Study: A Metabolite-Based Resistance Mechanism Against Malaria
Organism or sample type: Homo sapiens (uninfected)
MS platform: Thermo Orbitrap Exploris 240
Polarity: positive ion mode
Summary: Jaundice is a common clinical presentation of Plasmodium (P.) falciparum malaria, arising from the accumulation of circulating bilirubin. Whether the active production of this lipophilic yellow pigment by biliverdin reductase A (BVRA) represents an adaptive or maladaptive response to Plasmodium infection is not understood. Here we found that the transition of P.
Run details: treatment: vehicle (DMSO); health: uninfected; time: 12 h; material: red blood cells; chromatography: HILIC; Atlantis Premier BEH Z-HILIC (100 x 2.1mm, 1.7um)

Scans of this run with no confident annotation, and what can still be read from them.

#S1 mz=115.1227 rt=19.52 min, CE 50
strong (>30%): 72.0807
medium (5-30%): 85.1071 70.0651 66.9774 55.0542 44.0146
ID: Ion C6H15N2+, likely [M+H]+ of C6H14N2; structure open.
Structure candidates for C6H14N2 [M+H]+, most likely first: 2,4,5-trimethylimidazolidine, CC1NC(C)C(C)N1 0.05 | 2-methyl-1,3-diazepane, CC1NCCCCN1 0.04 | N'-ethenylbutane-1,4-diamine, C=CNCCCCN 0.04 | 2-(aziridin-1-yl)-2-methylpropan-1-amine, CC(C)(CN)N1CC1 0.03 | not listed 0.84
Fragment ions: m/z 72.0807 C4H10N+ (loss of C2H5N) | m/z 70.0651 C4H8N+ (loss of C2H7N) | m/z 55.0542 C4H7+ (loss of C2H8N2)

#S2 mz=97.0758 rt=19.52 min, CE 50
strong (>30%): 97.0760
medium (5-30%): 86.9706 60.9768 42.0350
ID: Tentative composition C5H9N2+.

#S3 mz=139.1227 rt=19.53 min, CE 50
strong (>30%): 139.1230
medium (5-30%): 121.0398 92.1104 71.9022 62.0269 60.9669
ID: Tentative composition C8H15N2+.

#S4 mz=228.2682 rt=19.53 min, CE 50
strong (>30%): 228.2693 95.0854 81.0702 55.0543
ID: Composition C15H34N+; not identified further. The spectrum may be mixed.

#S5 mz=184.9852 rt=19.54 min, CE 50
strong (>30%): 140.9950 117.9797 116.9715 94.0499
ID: Reads as inorganic or metal-containing ion. This scan alone may not settle the call.

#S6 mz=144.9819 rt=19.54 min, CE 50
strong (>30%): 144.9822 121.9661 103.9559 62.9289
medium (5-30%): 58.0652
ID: Reads as inorganic or metal-containing ion.

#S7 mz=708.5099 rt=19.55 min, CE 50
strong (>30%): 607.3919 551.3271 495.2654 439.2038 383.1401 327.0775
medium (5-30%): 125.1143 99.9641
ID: Ranked ion formulas (unconfirmed): C44H71NO4P+ (score 0.41, explains 91%). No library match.

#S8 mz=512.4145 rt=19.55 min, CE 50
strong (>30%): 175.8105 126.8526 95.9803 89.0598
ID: Tentative composition C26H58NO8+. This scan alone may not settle the call. Some main peaks are unassigned, so the spectrum may be mixed.

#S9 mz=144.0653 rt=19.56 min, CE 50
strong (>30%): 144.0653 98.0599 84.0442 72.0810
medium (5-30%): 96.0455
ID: Ion C6H10NO3+, likely [M+H]+ of C6H9NO3; structure open.
Structure candidates for C6H9NO3 [M+H]+, most likely first: Trimethadione, CN1C(=O)OC(C)(C)C1=O 0.06 | Methyl L-pyroglutamate, COC(=O)C1CCC(O)=N1 0.04 | CC(=O)C1=NCC(O)C1O (in silico) 0.03 | not listed 0.87
Fragment ions: m/z 144.0653 precursor | m/z 98.0599 C5H8NO+ (loss of CH2O2) | m/z 84.0442 C4H6NO+ (loss of C2H4O2) | m/z 72.0810 C4H10N+ (loss of C2O3)

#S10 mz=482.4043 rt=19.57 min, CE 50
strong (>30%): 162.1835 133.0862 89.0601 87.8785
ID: Ion C25H56NO7+, likely [M+NH4]+ of C25H52O7; structure open. Class: Organooxygen compounds. This scan alone may not settle the call.
Structure candidates for C25H52O7 [M+NH4]+, most likely first: CCCCCCCCCCCCCOCCOCCOCCOCCOCCOCCO 0.30 | CCCCCCCCCCCC(C)OCCOCCOCCOCCOCCOCCO (in silico) 0.04 | CC(C)CCCCCCCCCCOCCOCCOCCOCCOCCOCCO 0.03 | not listed 0.63

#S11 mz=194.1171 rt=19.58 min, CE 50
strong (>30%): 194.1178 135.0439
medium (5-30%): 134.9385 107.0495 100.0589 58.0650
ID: Precursor loses C3H9N to 135.0439. Low-mass fragments fit 107.0495 C7H7O+, 58.0650 C3H8N+. Formula: undetermined. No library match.

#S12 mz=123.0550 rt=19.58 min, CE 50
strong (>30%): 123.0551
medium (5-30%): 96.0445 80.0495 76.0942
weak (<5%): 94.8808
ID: [M+H]+ of C6H6N2O; a weak lead is Isonicotinamide, NC(=O)c1ccncc1 or something close to it.
Structure candidates for C6H6N2O [M+H]+, most likely first: Nicotinamide, NC(=O)c1cccnc1 0.30 | Isonicotinamide, NC(=O)c1ccncc1 0.30 | not listed 0.40
Fragment ions: m/z 123.0551 precursor | m/z 96.0445 C5H6NO+ (loss of HCN) | m/z 80.0495 C5H6N+ (loss of HNCO)

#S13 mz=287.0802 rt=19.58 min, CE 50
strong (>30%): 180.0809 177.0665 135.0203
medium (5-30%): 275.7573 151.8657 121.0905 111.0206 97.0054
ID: Tentatively CCC1(COP(C)(=O)OC)COP(C)(=O)OC1 (C9H20O6P2, [M+H]+). This scan alone may not settle the call.
Structure candidates for C9H20O6P2 [M+H]+, most likely first: CCC1(COP(C)(=O)OC)COP(C)(=O)OC1 0.51 | not listed 0.49
Fragment ions: m/z 177.0665 C7H14O3P+ | m/z 135.0203 C4H8O3P+ | m/z 111.0206 C2H8O3P+ | m/z 97.0054 CH6O3P+

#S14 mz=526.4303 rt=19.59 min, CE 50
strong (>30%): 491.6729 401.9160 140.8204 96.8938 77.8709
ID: Tentative composition C27H60NO8+. This scan alone may not settle the call. Some main peaks are unassigned, so the spectrum may be mixed.

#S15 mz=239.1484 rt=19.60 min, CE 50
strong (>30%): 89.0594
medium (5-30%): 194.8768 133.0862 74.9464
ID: Tentatively pentaethylene glycol, OCCOCCOCCOCCOCCO (C10H22O6, [M+H]+).
Structure candidates for C10H22O6 [M+H]+, most likely first: pentaethylene glycol, OCCOCCOCCOCCOCCO 0.52 | not listed 0.48
Fragment ions: m/z 133.0862 C6H13O3+ | m/z 89.0594 C4H9O2+
